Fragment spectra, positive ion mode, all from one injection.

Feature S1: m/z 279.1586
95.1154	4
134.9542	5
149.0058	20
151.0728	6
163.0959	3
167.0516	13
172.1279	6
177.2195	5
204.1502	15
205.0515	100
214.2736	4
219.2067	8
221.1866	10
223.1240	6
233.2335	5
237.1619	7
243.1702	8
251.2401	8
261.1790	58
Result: Ion formula C16H23O4+; adduct and structure open. This scan alone may not settle the call. Much of the strong signal is not assigned to this ion. RT 21.0 min.

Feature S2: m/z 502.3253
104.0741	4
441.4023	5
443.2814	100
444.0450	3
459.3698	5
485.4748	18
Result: Ion formula C24H50NNaO6P+; adduct and structure open. This scan alone may not settle the call. RT 21.1 min.

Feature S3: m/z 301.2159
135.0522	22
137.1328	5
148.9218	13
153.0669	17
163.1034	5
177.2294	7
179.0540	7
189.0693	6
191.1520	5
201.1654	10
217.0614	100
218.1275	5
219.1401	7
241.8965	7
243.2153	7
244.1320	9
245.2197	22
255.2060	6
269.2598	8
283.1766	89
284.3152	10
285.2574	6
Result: Ion formula C20H29O2+; adduct and structure open. This scan alone may not settle the call. RT 21.1 min.

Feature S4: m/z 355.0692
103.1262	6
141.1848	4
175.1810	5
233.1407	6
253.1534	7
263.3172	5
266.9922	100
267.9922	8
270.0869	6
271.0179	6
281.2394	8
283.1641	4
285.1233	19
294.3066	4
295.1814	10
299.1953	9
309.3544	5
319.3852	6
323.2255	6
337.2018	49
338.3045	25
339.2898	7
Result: Reads as siloxane background ion. This scan alone may not settle the call. Confidence 0.93. RT 21.2 min.

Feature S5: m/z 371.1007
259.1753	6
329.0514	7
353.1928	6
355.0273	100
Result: Reads as siloxane background ion. This scan alone may not settle the call. Confidence 0.93. RT 21.2 min.

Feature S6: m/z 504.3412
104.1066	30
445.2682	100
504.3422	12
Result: Losses from the precursor: C3H9N to 445.2682. Tentatively the lipid LPC O-16:0 (C24H52NO6P, [M+Na]+). Confidence 0.62. RT 21.2 min.

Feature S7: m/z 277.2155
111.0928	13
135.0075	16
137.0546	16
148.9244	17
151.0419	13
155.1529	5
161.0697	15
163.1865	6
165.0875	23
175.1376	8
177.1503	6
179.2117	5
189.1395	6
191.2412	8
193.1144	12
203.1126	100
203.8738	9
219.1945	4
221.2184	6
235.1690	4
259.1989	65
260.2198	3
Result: Ion formula C18H29O2+; adduct and structure open. This scan alone may not settle the call. Much of the strong signal is not assigned to this ion. RT 21.4 min.

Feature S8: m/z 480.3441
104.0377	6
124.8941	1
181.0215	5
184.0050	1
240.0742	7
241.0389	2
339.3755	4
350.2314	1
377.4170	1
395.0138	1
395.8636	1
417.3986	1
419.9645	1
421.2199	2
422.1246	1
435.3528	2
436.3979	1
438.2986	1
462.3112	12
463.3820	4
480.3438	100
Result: Ion formula C24H51NO6P+; adduct and structure open. Class: Glycerophospholipids. This scan alone may not settle the call. Confidence 0.97. RT 21.5 min.

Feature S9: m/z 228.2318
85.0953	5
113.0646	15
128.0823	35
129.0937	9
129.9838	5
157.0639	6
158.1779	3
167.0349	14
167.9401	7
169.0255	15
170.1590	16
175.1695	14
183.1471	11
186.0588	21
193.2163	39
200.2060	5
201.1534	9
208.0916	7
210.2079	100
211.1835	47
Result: Best ion formula, uncertain: C14H30NO+. This scan alone may not settle the call. RT 21.7 min.

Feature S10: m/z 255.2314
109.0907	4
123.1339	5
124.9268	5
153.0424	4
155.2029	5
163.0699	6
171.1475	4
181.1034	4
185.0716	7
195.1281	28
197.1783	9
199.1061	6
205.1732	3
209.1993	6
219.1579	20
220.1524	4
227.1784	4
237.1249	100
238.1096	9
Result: Best ion formula, uncertain: C16H31O2+. Much of the strong signal is not assigned to this ion. RT 21.7 min.

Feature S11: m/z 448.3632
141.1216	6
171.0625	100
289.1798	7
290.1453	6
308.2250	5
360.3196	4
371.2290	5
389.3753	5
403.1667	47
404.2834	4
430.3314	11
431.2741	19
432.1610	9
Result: Best ion formula, uncertain: C24H50NO6+. This scan alone may not settle the call. Much of the strong signal is not assigned to this ion. RT 21.8 min.

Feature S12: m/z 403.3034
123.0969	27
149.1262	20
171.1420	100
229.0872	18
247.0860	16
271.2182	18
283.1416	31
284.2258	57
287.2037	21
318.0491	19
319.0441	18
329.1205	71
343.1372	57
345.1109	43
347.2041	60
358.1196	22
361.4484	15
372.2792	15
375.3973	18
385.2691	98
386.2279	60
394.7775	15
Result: Best ion formula, uncertain: C22H43O6+. This scan alone may not settle the call. Much of the strong signal is not assigned to this ion. RT 21.8 min.

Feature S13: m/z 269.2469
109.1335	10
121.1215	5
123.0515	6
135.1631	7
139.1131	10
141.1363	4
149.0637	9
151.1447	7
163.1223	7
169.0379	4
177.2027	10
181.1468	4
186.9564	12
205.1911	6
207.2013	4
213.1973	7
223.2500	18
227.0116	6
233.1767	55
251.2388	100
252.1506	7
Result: Ion formula C17H33O2+; adduct and structure open. This scan alone may not settle the call. RT 21.9 min.

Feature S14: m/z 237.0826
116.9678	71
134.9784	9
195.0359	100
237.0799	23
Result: Probably not a sample metabolite as such: calcium adduct ion, CaC8H21O3S+. Confidence 0.93. RT 22.0 min.

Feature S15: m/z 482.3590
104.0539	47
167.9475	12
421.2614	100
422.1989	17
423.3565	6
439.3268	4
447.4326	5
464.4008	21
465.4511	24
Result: Ion formula C24H53NO6P+; adduct and structure open. This scan alone may not settle the call. Much of the strong signal is not assigned to this ion. RT 22.1 min.

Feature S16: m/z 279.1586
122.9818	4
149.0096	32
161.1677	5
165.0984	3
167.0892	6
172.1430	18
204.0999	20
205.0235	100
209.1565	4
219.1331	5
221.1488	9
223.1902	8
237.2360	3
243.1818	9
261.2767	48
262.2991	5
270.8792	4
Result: Ion formula C16H23O4+; adduct and structure open. This scan alone may not settle the call. Much of the strong signal is not assigned to this ion. RT 22.1 min.

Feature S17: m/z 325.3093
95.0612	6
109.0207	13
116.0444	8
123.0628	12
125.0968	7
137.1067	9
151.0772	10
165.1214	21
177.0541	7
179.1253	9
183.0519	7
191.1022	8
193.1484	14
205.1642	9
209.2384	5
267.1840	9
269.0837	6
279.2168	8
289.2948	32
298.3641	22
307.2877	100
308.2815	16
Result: Ion formula C21H41O2+; adduct and structure open. This scan alone may not settle the call. Much of the strong signal is not assigned to this ion. RT 22.1 min.

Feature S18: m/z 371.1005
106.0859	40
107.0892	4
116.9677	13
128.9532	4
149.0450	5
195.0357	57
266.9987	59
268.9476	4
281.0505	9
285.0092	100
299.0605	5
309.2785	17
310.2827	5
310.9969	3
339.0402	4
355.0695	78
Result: Reads as siloxane background ion. Confidence 0.95. RT 22.2 min.

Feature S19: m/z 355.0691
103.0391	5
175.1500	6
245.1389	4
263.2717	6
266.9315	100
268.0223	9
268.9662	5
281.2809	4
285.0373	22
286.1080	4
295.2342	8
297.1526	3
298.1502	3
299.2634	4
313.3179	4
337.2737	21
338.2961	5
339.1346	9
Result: Reads as siloxane background ion. This scan alone may not settle the call. Confidence 0.93. RT 22.2 min.

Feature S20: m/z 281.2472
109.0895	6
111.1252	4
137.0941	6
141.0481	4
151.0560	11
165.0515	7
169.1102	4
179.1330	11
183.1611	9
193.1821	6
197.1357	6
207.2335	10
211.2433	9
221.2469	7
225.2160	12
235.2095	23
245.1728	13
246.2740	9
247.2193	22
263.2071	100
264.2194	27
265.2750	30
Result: Ion formula C18H33O2+; adduct and structure open. This scan alone may not settle the call. Much of the strong signal is not assigned to this ion. RT 22.3 min.

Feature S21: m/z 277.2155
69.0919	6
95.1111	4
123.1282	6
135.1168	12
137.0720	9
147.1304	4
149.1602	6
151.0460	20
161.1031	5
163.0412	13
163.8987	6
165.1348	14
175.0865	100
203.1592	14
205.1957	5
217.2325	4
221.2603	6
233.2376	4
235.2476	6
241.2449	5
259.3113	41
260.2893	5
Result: Ion formula C18H29O2+; adduct and structure open. This scan alone may not settle the call. RT 22.4 min.

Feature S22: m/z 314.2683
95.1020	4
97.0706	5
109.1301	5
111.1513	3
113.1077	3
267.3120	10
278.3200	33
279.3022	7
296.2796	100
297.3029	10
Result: Best ion formula, uncertain: C18H36NO3+. Much of the strong signal is not assigned to this ion. RT 22.4 min.

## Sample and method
Species: Homo sapiens
MS platform: LTQ Orbitrap Velos
Study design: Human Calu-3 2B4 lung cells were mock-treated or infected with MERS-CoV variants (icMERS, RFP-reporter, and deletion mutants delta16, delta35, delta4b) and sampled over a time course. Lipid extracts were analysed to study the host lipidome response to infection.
Sample: method: lipidomics, positive mode; material: Calu-3 2B4 cells; treatment: mock infection; time: 0 hours
Study: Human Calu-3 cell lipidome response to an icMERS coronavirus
